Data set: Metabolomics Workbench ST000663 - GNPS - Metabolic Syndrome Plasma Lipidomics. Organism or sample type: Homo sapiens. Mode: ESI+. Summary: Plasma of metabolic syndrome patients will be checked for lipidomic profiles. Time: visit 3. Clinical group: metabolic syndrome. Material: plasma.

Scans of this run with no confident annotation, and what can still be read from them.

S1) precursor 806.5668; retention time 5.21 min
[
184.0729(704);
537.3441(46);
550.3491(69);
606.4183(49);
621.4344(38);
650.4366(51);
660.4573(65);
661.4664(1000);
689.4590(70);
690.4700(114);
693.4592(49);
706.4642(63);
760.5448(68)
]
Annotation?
Ion formula probably C46H81NO8P+.

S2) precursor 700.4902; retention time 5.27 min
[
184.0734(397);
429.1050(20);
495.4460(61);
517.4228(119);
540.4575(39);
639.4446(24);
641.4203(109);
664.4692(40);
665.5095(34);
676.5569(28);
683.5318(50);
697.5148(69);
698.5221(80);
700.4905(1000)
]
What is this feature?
Ion C38H71NO8P+, likely [M+H]+ of C38H70NO8P; structure open. Likely class: Glycerophospholipids.
Peak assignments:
- 700.4905 C38H71NO8P+ precursor
- 664.4692 C38H67NO6P+ (2 H2O lost)
- 641.4203 C35H62O8P+ (C3H9N lost)
- 540.4575 C32H63NO3P+ (C6H8O5 lost)
- 517.4228 C33H57O4+ (C5H14NO4P lost)
- 495.4460 C34H57NO+•
- 184.0734 C5H15NO4P+

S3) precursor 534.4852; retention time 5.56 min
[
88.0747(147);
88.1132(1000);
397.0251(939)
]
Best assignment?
Ion formula probably C34H64NO3+.

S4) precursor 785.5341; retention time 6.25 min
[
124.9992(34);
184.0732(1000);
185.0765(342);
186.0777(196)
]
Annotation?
Ion formula probably C42H78N2O9P+. This scan alone may not settle the call.
Peak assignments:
- 184.0732 C5H15NO4P+

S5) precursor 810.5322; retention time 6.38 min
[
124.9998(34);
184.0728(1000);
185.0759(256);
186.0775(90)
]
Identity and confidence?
Likely the lipid PC 40:9 (C48H78NO8P, [M+H-H2O]+).
Peak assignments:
- 184.0728 C5H15NO4P+

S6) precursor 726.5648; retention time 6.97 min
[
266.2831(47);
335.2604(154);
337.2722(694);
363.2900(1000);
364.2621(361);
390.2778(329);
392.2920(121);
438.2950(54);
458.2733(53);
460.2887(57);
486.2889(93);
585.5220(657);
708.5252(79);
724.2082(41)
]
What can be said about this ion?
Formula candidates: C45H76NO6+, score 0.35. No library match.

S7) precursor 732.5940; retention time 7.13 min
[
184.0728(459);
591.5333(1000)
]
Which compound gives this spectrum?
Likely the lipid PC O-33:1 (C41H82NO7P, [M+H]+).
Peak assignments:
- 591.5333 C38H71O4+ (C3H12NO3P lost)
- 184.0728 C5H15NO4P+

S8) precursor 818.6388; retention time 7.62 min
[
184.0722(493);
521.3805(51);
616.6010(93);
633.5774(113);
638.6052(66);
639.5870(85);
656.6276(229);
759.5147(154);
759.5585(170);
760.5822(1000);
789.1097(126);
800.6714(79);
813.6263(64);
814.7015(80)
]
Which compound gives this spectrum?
Ion formula probably C47H90NNaO6P+. Another ion of the same compound would help confirm this.

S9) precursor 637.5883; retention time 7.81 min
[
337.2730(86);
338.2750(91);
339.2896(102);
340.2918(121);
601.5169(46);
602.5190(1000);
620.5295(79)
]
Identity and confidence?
Ion formula probably C39H77N2O4+. Some main peaks are unassigned, so the spectrum may be mixed.

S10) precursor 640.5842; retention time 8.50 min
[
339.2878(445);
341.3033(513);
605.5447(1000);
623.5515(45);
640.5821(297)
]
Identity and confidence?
The ion is C39H78NO5+.

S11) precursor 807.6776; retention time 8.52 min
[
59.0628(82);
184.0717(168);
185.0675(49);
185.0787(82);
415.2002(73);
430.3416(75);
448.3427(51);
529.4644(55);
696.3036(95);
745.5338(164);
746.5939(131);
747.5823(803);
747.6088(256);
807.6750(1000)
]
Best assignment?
Ion formula probably C48H91N2O7+. Another ion of the same compound would help confirm this.

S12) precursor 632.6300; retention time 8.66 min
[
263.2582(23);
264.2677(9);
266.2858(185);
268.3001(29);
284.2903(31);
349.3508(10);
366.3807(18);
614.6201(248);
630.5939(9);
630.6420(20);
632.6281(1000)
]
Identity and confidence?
Formula candidates: C42H82NO2+, score 0.95. Assuming C42H82NO2+: main product ions: 614.6201 C42H80NO+, 268.3001 C18H38N+, 266.2858 C18H36N+. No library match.

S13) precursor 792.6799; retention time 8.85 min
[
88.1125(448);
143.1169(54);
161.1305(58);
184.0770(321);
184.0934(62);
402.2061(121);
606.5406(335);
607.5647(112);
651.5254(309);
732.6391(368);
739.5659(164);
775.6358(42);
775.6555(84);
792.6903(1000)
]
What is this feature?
Precursor loses NH3 to 775.6555. Small ions: 88.1125 C5H14N+. Formula: undetermined. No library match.

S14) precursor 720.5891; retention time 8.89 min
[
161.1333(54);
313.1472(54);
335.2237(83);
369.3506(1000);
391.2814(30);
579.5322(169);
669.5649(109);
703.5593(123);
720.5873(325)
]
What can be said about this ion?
[M+NH4]+ of C47H74O4; best candidate, uncertain: CCCCCC(O)C=CC1C(=O)C=CC1CC=CCCCC(=O)OC1CCC2(C)C(=CCC3C2CCC2(C)C(C(C)CCCC(C)C)CCC32)C1. Likely class: Steroids and steroid derivatives.
Peak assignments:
- 720.5873 C47H78NO4+ precursor
- 579.5322 C37H71O4+ (C10H7N lost)
- 369.3506 C27H45+
- 335.2237 C20H31O4+
- 161.1333 C12H17+
Possible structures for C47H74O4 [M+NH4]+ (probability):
- CCCCCC(O)C=CC1C(=O)C=CC1CC=CCCCC(=O)OC1CCC2(C)C(=CCC3C2CCC2(C)C(C(C)CCCC(C)C)CCC32)C1: 0.59
- none of these: 0.41

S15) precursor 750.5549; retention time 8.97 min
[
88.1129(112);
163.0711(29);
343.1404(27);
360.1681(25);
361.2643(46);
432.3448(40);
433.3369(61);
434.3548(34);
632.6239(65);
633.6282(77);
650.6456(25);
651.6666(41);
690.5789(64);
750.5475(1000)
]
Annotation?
Small ions: 88.1129 C5H14N+. Formula: undetermined. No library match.

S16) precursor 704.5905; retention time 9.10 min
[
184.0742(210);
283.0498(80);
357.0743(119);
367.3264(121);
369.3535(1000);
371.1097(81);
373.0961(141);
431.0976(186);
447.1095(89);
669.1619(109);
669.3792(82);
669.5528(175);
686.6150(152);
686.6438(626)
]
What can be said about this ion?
Ion formula probably C45H79NNaO3+. Another ion of the same compound would help confirm this.

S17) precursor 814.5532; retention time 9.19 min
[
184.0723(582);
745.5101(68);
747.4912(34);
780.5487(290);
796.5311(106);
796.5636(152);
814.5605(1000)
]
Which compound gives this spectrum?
Ion C44H81NO10P+, likely [M+H]+ of C44H80NO10P; structure open. This scan alone may not settle the call.
Peak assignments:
- 814.5605 C44H81NO10P+ precursor
- 796.5311 C44H77O10P+•
- 184.0723 C5H15NO4P+

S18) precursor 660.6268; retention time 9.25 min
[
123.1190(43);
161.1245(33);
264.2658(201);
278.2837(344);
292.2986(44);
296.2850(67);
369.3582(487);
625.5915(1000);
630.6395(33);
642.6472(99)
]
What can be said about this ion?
Precursor loses H2O + NH3 to 625.5915. Formula candidates: C43H82NO3+, score 0.79. Assuming C43H82NO3+: fragments: 625.5915 C43H77O2+, 292.2986 C20H38N+, 278.2837 C19H36N+. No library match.

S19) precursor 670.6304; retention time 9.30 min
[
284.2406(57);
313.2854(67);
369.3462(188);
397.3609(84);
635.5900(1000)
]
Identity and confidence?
Ion formula probably C41H84NO5+.

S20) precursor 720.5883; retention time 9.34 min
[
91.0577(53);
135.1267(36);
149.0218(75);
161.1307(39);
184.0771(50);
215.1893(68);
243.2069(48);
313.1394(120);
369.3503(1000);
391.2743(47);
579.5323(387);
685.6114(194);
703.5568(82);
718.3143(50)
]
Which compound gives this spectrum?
[M+NH4]+ of C47H74O4; a weak lead is CCCCCC(O)C=CC1C(=O)C=CC1CC=CCCCC(=O)OC1CCC2(C)C(=CCC3C2CCC2(C)C(C(C)CCCC(C)C)CCC32)C1 or something close to it.
Peak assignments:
- 579.5323 C37H71O4+ (C10H7N lost)
- 369.3503 C27H45+
- 184.0771 C12H10NO+
Possible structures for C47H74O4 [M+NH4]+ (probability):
- CCCCCC(O)C=CC1C(=O)C=CC1CC=CCCCC(=O)OC1CCC2(C)C(=CCC3C2CCC2(C)C(C(C)CCCC(C)C)CCC32)C1: 0.39
- none of these: 0.61

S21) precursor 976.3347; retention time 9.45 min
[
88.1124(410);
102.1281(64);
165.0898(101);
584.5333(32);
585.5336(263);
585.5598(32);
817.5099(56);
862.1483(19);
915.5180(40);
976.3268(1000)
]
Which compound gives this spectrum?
Small ions: 102.1281 C6H16N+, 88.1124 C5H14N+. Formula: undetermined. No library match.

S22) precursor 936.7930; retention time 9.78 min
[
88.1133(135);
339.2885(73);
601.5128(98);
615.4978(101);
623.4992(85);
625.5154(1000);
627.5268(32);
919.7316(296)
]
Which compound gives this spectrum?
Ion C60H106NO6+, likely [M+NH4]+ of C60H102O6; structure open.
Peak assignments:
- 625.5154 C41H69O4+
- 615.4978 C39H67O5+
- 339.2885 C21H39O3+

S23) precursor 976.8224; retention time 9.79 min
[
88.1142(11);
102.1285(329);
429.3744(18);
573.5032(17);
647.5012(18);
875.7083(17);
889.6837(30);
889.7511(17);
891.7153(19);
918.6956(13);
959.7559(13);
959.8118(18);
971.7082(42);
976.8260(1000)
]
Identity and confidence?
Ion formula probably C63H110NO6+. This scan alone may not settle the call.
Peak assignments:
- 976.8260 C63H110NO6+ precursor
- 959.8118 C63H107O6+ (NH3 lost)
- 875.7083 C57H95O6+ (C6H15N lost)
- 647.5012 C43H67O4+
- 573.5032 C41H65O+
- 429.3744 C29H49O2+

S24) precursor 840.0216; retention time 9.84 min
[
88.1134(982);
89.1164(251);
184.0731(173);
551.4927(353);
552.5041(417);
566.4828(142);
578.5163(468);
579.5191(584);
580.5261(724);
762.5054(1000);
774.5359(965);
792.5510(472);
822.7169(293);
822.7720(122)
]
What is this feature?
Small ions: 88.1134 C5H14N+. Formula: undetermined. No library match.

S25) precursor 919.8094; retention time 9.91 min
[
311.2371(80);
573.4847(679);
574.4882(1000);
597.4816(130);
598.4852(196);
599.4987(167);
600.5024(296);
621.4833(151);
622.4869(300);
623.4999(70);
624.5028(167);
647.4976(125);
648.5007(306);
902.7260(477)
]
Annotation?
Ion formula probably C57H108NO7+. What was isolated is the M+1 isotope of that ion.

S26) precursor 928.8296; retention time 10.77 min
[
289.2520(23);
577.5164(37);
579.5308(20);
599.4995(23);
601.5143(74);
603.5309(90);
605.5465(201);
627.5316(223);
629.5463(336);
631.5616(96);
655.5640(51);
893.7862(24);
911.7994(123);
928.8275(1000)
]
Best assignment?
Ion formula probably C59H110NO6+. This scan alone may not settle the call.

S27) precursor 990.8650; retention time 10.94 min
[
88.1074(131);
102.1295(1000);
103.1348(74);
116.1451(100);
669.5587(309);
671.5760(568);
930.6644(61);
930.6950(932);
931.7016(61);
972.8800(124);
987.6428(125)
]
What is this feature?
Ion formula probably C59H117NNaO8+. Another ion of the same compound would help confirm this.

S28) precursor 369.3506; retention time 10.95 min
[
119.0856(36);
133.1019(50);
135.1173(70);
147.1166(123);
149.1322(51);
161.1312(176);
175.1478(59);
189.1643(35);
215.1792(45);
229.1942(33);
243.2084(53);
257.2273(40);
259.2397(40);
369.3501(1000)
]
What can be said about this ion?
[M+H-H2O]+ of C27H46O; best candidate, uncertain: Cholesterol, CC(C)CCCC(C)C1CCC2C3CC=C4CC(O)CCC4(C)C3CCC12C. Likely class: Steroids and steroid derivatives.
Peak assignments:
- 369.3501 C27H45+ precursor
- 257.2273 C19H29+ (C8H16 lost)
- 229.1942 C17H25+ (C10H20 lost)
- 215.1792 C16H23+ (C11H22 lost)
- 189.1643 C14H21+ (C13H24 lost)
- 175.1478 C13H19+ (C14H26 lost)
- 149.1322 C11H17+
- 147.1166 C11H15+
- 135.1173 C10H15+
- 133.1019 C10H13+
- 119.0856 C9H11+
Possible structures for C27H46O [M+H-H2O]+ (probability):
- Cholesterol, CC(C)CCCC(C)C1CCC2C3CC=C4CC(O)CCC4(C)C3CCC12C: 0.61
- none of these: 0.39

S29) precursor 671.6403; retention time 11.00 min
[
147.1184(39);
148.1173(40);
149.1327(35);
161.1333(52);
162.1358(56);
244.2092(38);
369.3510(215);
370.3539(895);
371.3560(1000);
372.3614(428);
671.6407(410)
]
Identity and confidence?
Small ions: 161.1333 C12H17+. Formula candidates: C44H83N2O2+, score 0.69. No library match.
